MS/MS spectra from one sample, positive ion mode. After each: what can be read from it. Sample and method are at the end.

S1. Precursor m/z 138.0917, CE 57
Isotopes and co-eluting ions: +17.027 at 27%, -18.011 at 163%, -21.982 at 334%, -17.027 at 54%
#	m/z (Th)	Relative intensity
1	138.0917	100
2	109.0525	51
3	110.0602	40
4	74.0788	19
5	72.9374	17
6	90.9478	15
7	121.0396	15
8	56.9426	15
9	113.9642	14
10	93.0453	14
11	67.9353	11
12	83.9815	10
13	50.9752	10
C8H12NO+; most likely C8H11NO as [M+H]+. No structure assigned. Elutes at 5.2 min.

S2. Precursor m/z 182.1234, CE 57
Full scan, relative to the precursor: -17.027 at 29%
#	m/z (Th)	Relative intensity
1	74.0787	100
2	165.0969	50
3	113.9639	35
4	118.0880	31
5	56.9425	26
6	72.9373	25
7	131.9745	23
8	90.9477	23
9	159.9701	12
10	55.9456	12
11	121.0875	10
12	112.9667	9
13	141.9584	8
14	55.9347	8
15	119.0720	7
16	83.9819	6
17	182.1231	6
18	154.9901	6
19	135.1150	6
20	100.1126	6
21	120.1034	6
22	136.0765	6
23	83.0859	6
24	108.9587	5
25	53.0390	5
Precursor loses NH3 to 165.0969. Formula: undetermined. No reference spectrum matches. Elutes at 9.9 min.

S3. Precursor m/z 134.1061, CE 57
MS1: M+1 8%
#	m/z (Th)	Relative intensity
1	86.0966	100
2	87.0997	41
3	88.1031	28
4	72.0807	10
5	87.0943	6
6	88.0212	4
Fragments with one fitting formula: 86.0966 C5H12N+, 72.0807 C4H10N+. Possible markers: 86.0966 (leucine or isoleucine immonium). Formula: undetermined. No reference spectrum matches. Elutes at 7.0 min.

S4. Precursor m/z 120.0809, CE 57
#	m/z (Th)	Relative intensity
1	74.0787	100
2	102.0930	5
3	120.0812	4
Tentative composition C8H10N+. May be an in-source fragment. The spectrum may be mixed. Elutes at 7.2 min.

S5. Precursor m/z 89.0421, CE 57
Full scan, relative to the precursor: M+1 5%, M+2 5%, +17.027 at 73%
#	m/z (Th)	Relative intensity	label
1	61.0109	100	C2H5S+ (C2H4 lost)
2	89.0421	52	C4H9S+ (precursor)
3	87.0042	13
4	72.9373	13
5	55.9346	3
6	53.0025	3
C4H9S+; most likely C4H8S as [M+H]+. No structure assigned. Elutes at 5.0 min.
Structure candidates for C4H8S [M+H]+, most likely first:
- 0.40 Tetrahydrothiophene, C1CCSC1
- 0.04 CS12CC1C2
- 0.03 but-2-ene-2-thiol, CC=C(C)S
- 0.03 1-(methylthio)prop-1-ene, CC=CSC
- 0.50 something else

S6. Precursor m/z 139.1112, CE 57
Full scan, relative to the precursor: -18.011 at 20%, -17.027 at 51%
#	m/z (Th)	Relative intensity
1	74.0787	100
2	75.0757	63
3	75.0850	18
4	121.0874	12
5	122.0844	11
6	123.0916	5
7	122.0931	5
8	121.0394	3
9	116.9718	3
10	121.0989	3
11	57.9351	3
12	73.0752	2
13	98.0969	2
Precursor loses NH3 to 122.0844. Fragments with one fitting formula: 123.0916 C7H11N2+. Formula: undetermined. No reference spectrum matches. Elutes at 9.6 min.

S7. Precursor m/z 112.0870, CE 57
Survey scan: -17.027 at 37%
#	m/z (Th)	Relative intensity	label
1	95.0605	100	C5H7N2+ (NH3 lost)
2	112.0872	24	C5H10N3+ (precursor)
3	83.0605	15	C4H7N2+ (CH3N lost)
4	56.0499	14	C3H6N+ (C2H4N2 lost)
5	70.0652	14	C4H8N+ (CH2N2 lost)
6	68.0495	11	C4H6N+ (CH4N2 lost)
[M+H]+ of C5H9N3; best candidate, uncertain: Histamine, NCCc1c[nH]cn1. Elutes at 8.3 min.
Structure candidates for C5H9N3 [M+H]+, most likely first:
- 0.53 Histamine, NCCc1c[nH]cn1
- 0.47 something else

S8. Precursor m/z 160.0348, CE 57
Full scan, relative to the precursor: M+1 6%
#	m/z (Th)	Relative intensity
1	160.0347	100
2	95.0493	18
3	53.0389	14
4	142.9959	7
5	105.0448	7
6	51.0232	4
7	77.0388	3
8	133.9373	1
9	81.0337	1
Formula: undetermined. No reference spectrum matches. Elutes at 7.7 min.

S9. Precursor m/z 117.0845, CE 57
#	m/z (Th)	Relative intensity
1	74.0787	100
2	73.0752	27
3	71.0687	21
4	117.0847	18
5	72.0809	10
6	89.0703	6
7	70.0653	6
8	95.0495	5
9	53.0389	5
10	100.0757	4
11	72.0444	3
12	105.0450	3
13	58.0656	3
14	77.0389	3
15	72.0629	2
Precursor loses HNCO to 74.0787. Formula: undetermined. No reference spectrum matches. Elutes at 8.8 min.

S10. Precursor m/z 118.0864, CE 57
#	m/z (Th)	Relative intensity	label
1	95.0493	100
2	53.0389	77	C4H5+ (CH7NO2 lost)
3	72.0809	75	C4H10N+ (CH2O2 lost)
4	105.0449	40
5	51.0233	24	C4H3+ (CH9NO2 lost)
6	77.0387	20
7	55.0546	19	C4H7+ (CH5NO2 lost)
8	118.0859	15	C5H12NO2+ (precursor)
9	58.0654	8	C3H8N+ (C2H4O2 lost)
10	50.0154	6
11	59.0732	5
12	81.0336	5
13	55.0182	5	C3H3O+ (C2H9NO lost)
14	86.0966	4
15	57.0575	3
Ion formula C5H12NO2+; adduct and structure open. Class: Carboxylic acids and derivatives. The spectrum may be mixed. Elutes at 5.2 min.

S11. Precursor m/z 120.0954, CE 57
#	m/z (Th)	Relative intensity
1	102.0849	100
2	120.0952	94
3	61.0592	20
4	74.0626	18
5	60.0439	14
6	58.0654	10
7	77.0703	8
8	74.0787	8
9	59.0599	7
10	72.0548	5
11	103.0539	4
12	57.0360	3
Precursor loses H2O to 102.0849. Formula: undetermined. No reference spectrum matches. Elutes at 6.2 min.

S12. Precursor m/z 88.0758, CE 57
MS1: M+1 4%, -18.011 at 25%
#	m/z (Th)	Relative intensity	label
1	88.0758	100	C4H10NO+ (precursor)
2	70.0653	38	C4H8N+ (H2O lost)
3	68.0497	2
4	70.9422	1
C4H10NO+; most likely C4H9NO as [M+H]+. No structure assigned. A better scan would help confirm this. Elutes at 5.6 min.
Structure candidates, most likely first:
- 0.16 2-(1-Aziridinyl)ethanol, OCCN1CC1 as [M+H]+
- 0.06 Morpholine, C1COCCN1 as [M+H]+
- 0.05 Diethanolamine, OCCNCCO as [M+H-H2O]+
- 0.03 pyrrolidin-3-ol, OC1CCNC1 as [M+H]+
- 0.70 something else

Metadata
Organism listed for the study: Eggerthella lenta
Instrument: Thermo Q Exactive HF hybrid Orbitrap
Sample metadata: strain: 2243; time point: TP3; time: 44; material: Bacterial culture supernatant; arg group: HR; chromatography: HILIC; ACQUITY UPLC BEH Amide (150 x 2.1mm,1.7um)
Dataset: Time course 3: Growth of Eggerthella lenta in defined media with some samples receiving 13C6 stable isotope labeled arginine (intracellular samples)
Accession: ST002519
